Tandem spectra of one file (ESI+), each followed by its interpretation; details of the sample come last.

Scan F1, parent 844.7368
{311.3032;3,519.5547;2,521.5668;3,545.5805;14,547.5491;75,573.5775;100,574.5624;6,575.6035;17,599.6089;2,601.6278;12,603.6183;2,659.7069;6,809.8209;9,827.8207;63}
Ion formula C53H98NO6+; adduct and structure open. A better scan would help confirm this. RT = 4157 s

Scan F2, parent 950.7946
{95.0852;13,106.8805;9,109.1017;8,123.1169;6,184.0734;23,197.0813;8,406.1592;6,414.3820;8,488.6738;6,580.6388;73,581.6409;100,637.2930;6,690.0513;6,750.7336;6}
Low-mass fragments fit 123.1169 C9H15+, 109.1017 C8H13+, 95.0852 C7H11+. RT = 4181 s

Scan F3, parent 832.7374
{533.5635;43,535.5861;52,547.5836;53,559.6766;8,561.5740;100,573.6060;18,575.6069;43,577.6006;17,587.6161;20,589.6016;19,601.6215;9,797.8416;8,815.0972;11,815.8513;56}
Ion formula probably C52H98NO6+. RT = 4182 s

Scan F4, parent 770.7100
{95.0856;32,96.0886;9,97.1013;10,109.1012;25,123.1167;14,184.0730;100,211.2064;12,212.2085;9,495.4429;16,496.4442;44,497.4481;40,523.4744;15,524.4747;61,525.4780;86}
Low-mass fragments fit 123.1167 C9H15+, 109.1012 C8H13+, 97.1013 C7H13+, 95.0856 C7H11+. RT = 4188 s

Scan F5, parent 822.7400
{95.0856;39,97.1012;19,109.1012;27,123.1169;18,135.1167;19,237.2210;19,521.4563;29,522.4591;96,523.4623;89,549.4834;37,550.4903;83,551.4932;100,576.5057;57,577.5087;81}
Low-mass fragments fit 135.1167 C10H15+, 123.1169 C9H15+, 109.1012 C8H13+, 97.1012 C7H13+, 95.0856 C7H11+. RT = 4192 s

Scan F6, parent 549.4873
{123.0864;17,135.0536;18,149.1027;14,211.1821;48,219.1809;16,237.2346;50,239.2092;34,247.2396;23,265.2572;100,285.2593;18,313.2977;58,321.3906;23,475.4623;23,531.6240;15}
Ion formula probably C35H65O4+. RT = 4193 s

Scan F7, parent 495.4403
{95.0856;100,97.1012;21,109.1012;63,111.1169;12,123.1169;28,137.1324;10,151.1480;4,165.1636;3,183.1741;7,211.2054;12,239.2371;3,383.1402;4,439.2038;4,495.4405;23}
Ion formula probably C31H59O4+. RT = 4193 s.
Fragment ions: m/z 495.4405 precursor; m/z 211.2054 C14H27O+; m/z 183.1741 C12H23O+; m/z 137.1324 C10H17+; m/z 123.1169 C9H15+; m/z 111.1169 C8H15+; m/z 109.1012 C8H13+; m/z 97.1012 C7H13+; m/z 95.0856 C7H11+

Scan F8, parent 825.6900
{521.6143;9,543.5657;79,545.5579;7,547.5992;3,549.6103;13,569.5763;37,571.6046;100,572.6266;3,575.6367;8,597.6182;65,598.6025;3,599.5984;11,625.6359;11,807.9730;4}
Ion formula probably C51H94NaO6+. A better scan would help confirm this. RT = 4200 s

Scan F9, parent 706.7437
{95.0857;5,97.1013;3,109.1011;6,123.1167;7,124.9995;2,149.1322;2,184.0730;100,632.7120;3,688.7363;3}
Low-mass fragments fit 123.1167 C9H15+, 109.1011 C8H13+. RT = 4204 s

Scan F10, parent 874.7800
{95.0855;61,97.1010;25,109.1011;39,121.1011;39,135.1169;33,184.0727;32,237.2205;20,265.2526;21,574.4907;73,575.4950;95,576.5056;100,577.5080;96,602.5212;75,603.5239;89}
Low-mass fragments fit 135.1169 C10H15+, 121.1011 C9H13+, 109.1011 C8H13+, 97.1010 C7H13+, 95.0855 C7H11+. RT = 4208 s

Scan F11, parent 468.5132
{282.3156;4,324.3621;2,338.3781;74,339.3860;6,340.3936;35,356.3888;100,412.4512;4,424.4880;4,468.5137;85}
Likely formula C31H66NO ([M]+, ion C31H66NO+). RT = 4220 s.
Fragment ions: m/z 468.5137 precursor; m/z 424.4880 C29H62N+; m/z 412.4512 C27H58NO+; m/z 356.3888 C23H50NO+; m/z 340.3936 C23H50N+; m/z 338.3781 C23H48N+

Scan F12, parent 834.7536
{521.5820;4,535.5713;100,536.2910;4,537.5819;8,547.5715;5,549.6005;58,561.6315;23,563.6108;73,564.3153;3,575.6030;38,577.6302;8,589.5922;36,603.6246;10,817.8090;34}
Ion formula probably C52H100NO6+. RT = 4220 s.
Fragment ions: m/z 589.5922 C40H77O2+; m/z 577.6302 C40H81O+; m/z 563.6108 C39H79O+; m/z 561.6315 C40H81+; m/z 549.6005 C38H77O+

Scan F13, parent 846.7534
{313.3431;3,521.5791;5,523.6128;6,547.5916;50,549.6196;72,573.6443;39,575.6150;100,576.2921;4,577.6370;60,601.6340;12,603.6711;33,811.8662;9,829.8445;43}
Ion formula probably C53H100NO6+. RT = 4223 s.
Fragment ions: m/z 575.6150 C40H79O+

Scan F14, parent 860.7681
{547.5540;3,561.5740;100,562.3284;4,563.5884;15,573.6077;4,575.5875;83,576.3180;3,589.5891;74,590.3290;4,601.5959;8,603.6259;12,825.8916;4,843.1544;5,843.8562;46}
Ion formula probably C54H102NO6+. RT = 4223 s

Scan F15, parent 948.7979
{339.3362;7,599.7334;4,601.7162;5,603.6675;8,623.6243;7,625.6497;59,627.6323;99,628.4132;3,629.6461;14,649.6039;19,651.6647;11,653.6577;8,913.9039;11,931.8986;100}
Ion formula probably C61H106NO6+. RT = 4229 s.
Fragment ions: m/z 653.6577 C46H85O+; m/z 651.6647 C43H87O3+; m/z 625.6497 C41H85O3+

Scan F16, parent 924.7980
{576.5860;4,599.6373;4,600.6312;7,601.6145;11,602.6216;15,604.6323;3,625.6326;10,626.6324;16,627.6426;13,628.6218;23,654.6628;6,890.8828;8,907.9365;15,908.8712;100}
Ion formula probably C59H106NO6+. Much of the strong signal is not assigned to this ion. RT = 4232 s

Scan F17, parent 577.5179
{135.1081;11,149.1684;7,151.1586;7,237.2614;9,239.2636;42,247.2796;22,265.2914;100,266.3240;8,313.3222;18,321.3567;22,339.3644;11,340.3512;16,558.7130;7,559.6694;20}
Ion formula probably C37H69O4+. RT = 4233 s

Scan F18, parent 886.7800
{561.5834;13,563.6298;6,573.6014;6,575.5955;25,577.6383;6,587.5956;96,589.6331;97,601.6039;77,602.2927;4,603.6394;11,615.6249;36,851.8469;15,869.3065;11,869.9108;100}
Ion formula C56H104NO6+; adduct and structure open. A better scan would help confirm this. RT = 4235 s

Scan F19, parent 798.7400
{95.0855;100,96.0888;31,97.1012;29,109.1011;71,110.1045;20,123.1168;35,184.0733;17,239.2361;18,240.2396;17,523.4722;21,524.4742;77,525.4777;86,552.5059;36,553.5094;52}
Low-mass fragments fit 123.1168 C9H15+, 109.1011 C8H13+, 97.1012 C7H13+, 95.0855 C7H11+. RT = 4239 s

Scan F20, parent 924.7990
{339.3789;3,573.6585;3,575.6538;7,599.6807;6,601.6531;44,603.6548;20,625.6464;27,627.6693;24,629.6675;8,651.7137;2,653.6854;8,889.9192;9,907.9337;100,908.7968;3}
Ion formula probably C59H106NO6+. RT = 4241 s

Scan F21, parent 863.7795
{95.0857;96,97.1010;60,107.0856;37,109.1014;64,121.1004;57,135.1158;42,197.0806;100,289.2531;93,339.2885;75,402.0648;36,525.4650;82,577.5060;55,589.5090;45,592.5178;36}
Ion formula probably C53H103N2O6+. This ion alone may not settle the call. RT = 4241 s.
Fragment ions: m/z 592.5178 C36H68N2O4+•; m/z 589.5090 C37H67NO4+•; m/z 577.5060 C36H67NO4+•; m/z 525.4650 C31H61N2O4+; m/z 339.2885 C21H39O3+; m/z 289.2531 C20H33O+; m/z 197.0806 C10H13O4+; m/z 135.1158 C10H15+; m/z 121.1004 C9H13+; m/z 109.1014 C8H13+; m/z 107.0856 C8H11+; m/z 97.1010 C7H13+; m/z 95.0857 C7H11+

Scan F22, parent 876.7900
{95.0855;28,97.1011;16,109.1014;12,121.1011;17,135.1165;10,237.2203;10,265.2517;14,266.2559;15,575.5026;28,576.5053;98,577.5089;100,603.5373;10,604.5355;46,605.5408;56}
Low-mass fragments fit 135.1165 C10H15+, 121.1011 C9H13+, 109.1014 C8H13+, 97.1011 C7H13+, 95.0855 C7H11+. RT = 4242 s

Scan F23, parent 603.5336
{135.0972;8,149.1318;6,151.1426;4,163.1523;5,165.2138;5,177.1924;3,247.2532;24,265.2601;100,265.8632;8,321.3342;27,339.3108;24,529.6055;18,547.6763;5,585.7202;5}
Ion formula probably C39H71O4+. RT = 4248 s

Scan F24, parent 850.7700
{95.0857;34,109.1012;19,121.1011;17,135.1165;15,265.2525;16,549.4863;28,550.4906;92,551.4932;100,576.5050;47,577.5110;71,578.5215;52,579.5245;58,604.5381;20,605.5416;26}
Low-mass fragments fit 135.1165 C10H15+, 121.1011 C9H13+, 109.1012 C8H13+, 95.0857 C7H11+. RT = 4250 s

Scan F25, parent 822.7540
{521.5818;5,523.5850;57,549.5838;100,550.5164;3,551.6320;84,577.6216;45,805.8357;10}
Ion formula probably C51H100NO6+. RT = 4253 s.
Fragment ions: m/z 523.5850 C36H75O+

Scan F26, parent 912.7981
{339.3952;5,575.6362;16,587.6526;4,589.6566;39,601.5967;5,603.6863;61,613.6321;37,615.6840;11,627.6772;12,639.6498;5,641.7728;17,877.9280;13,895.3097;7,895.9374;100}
Ion formula C58H106NO6+; adduct and structure open. A better scan would help confirm this. RT = 4256 s

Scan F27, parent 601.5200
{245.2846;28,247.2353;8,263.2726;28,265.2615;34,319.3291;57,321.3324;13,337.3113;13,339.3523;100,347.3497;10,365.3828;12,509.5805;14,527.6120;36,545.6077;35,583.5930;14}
Ion formula probably C39H69O4+. A better scan would help confirm this. Much of the strong signal is not assigned to this ion. RT = 4260 s

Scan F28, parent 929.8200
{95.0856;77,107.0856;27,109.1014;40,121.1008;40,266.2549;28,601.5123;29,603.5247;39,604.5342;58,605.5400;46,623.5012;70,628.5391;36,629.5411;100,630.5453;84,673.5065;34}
Ion formula probably C58H109N2O6+. This ion alone may not settle the call. RT = 4269 s.
Fragment ions: m/z 630.5453 C40H72NO4+; m/z 629.5411 C40H71NO4+•; m/z 623.5012 C36H67N2O6+; m/z 605.5400 C38H71NO4+•; m/z 604.5342 C38H70NO4+; m/z 603.5247 C38H69NO4+•; m/z 601.5123 C34H69N2O6+; m/z 121.1008 C9H13+; m/z 109.1014 C8H13+; m/z 107.0856 C8H11+; m/z 95.0856 C7H11+

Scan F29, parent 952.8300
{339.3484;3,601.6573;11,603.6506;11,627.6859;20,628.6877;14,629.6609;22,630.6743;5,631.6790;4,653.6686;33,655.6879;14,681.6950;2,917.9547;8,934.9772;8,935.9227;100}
Ion formula probably C61H110NO6+. RT = 4273 s

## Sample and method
Source: Homo sapiens
MS platform: LTQ Orbitrap Velos
Treatment: mock infection
Time: 36 h
Extract: MPLEx chloroform/methanol, organic phase
Material: primary human airway epithelial cells
Method: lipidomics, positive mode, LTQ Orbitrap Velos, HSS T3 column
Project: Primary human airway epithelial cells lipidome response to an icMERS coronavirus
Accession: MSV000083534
